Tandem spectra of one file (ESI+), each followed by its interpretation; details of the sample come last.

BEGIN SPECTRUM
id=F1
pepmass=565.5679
[281.295]=10 C18H37N2+,
[282.279]=61 C18H36NO+,
[283.282]=13,
[299.306]=14 C18H39N2O+,
[300.309]=4,
[309.327]=13 C20H41N2+,
[310.311]=55 C20H40NO+,
[311.313]=13,
[327.337]=13 C20H43N2O+,
[328.342]=3,
[565.567]=100 precursor
END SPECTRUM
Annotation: Likely N-[2-(hexadecanoylamino)ethyl]octadecanamide, CCCCCCCCCCCCCCCCCC(=O)NCCNC(=O)CCCCCCCCCCCCCCC or a close isomer (C36H72N2O2, [M+H]+). Likely class: Fatty Acyls. (p = 0.73). RT 9.0 min.
Structure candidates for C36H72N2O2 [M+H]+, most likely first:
N-[2-(hexadecanoylamino)ethyl]octadecanamide, CCCCCCCCCCCCCCCCCC(=O)NCCNC(=O)CCCCCCCCCCCCCCC 0.73
not listed 0.27

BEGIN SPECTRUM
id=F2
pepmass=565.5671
[281.296]=12 C18H37N2+,
[282.280]=61 C18H36NO+,
[283.283]=12,
[299.305]=13 C18H39N2O+,
[300.310]=3,
[309.327]=11 C20H41N2+,
[310.311]=53 C20H40NO+,
[311.314]=12,
[327.338]=11 C20H43N2O+,
[328.340]=4,
[565.567]=100 precursor
END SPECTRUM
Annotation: Likely N-[2-(hexadecanoylamino)ethyl]octadecanamide, CCCCCCCCCCCCCCCCCC(=O)NCCNC(=O)CCCCCCCCCCCCCCC or a close isomer (C36H72N2O2, [M+H]+). Likely class: Fatty Acyls. (p = 0.73). RT 9.0 min.
Structure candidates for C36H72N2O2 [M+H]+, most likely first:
N-[2-(hexadecanoylamino)ethyl]octadecanamide, CCCCCCCCCCCCCCCCCC(=O)NCCNC(=O)CCCCCCCCCCCCCCC 0.73
not listed 0.27

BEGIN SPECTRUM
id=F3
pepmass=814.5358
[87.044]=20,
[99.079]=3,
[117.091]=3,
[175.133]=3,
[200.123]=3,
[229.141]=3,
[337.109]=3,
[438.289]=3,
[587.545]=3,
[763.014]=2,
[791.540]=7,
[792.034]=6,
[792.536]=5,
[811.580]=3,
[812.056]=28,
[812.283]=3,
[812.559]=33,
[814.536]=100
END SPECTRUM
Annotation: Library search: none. No confident formula. Small ions: 117.091 C6H13O2+, 87.044 C4H7O2+. RT 9.0 min.

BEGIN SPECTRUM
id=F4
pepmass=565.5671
[281.296]=9 C18H37N2+,
[282.280]=55 C18H36NO+,
[283.283]=12,
[299.305]=12 C18H39N2O+,
[300.307]=2,
[309.327]=8 C20H41N2+,
[310.311]=51 C20H40NO+,
[311.313]=12,
[312.318]=2,
[327.336]=13 C20H43N2O+,
[328.342]=3,
[565.567]=100 precursor
END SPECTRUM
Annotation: Likely N-[2-(hexadecanoylamino)ethyl]octadecanamide, CCCCCCCCCCCCCCCCCC(=O)NCCNC(=O)CCCCCCCCCCCCCCC or a close isomer (C36H72N2O2, [M+H]+). Likely class: Fatty Acyls. (p = 0.73). RT 9.1 min.
Structure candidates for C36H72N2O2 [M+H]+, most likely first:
N-[2-(hexadecanoylamino)ethyl]octadecanamide, CCCCCCCCCCCCCCCCCC(=O)NCCNC(=O)CCCCCCCCCCCCCCC 0.73
not listed 0.27

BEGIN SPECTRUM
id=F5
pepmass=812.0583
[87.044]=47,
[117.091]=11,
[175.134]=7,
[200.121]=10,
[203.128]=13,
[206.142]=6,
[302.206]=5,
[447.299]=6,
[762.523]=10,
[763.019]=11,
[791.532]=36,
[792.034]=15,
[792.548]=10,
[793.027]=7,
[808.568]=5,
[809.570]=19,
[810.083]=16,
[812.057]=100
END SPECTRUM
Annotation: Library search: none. No confident formula. Small ions: 87.044 C4H7O2+. RT 9.1 min.

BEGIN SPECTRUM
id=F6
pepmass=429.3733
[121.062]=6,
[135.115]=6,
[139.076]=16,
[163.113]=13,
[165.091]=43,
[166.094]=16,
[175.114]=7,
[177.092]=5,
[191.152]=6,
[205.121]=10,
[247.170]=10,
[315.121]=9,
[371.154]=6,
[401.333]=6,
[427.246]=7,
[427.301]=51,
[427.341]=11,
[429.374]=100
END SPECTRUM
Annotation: Best ion formula, uncertain: C29H49O2+. RT 9.1 min.

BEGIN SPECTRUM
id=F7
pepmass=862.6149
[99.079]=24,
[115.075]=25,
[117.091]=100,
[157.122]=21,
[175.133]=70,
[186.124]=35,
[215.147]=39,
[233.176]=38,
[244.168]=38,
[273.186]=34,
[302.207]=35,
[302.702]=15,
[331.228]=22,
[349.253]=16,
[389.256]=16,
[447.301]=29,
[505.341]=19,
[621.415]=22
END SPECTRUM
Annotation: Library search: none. No confident formula. Small ions: 115.075 C6H11O2+. RT 9.1 min.

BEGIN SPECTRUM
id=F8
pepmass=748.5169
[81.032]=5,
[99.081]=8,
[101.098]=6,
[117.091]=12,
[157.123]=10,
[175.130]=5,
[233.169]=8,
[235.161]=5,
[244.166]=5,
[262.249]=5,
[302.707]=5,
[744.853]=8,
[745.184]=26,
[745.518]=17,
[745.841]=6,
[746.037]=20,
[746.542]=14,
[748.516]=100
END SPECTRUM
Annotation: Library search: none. No confident formula. Small ions: 157.123 C9H17O2+, 117.091 C6H13O2+. RT 9.1 min.

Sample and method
Organism or sample type: Homo sapiens
MS platform: maXis
Preparation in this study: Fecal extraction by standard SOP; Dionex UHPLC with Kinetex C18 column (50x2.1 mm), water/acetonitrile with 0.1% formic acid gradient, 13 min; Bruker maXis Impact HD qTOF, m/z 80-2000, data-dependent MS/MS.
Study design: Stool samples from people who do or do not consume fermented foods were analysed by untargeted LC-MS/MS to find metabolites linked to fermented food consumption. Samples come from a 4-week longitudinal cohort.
Run details: material: feces
Title: Danone fermentation study
Keywords: fecal, fermentation, fermented foods
Repository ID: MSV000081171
